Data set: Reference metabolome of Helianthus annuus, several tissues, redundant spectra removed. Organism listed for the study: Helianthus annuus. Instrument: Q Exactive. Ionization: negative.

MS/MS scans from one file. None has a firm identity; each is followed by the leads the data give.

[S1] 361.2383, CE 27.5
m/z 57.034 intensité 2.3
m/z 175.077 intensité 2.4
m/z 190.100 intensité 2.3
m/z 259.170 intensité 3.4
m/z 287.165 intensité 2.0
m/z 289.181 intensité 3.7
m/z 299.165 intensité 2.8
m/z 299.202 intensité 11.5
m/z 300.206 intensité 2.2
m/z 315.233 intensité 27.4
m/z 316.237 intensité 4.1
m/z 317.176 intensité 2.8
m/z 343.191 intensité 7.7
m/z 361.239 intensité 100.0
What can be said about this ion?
Ion formula C22H33O4-; adduct and structure open.

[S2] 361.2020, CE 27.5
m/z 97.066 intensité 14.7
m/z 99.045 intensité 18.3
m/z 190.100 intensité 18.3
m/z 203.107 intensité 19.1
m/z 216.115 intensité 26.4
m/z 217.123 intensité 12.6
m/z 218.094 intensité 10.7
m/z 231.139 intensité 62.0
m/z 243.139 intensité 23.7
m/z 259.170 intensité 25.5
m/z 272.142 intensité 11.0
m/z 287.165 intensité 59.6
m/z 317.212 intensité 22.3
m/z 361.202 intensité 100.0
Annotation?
Ion formula C21H29O5-; adduct and structure open.

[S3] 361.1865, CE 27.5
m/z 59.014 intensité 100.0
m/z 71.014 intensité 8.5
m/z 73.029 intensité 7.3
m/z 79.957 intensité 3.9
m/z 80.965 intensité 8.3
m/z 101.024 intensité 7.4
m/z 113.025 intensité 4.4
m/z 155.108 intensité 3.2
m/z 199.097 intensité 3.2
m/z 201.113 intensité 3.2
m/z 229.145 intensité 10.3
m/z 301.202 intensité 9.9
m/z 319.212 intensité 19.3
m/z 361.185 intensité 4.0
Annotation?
Tentative composition C17H29O8-. Estimated probability 0.86.
Assigned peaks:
- m/z 59.014 C2H3O2-
- m/z 71.014 C3H3O2-
- m/z 73.029 C3H5O2-
- m/z 101.024 C4H5O3-
- m/z 113.025 C5H5O3-
- m/z 229.145 C12H21O4-
- m/z 361.185 precursor
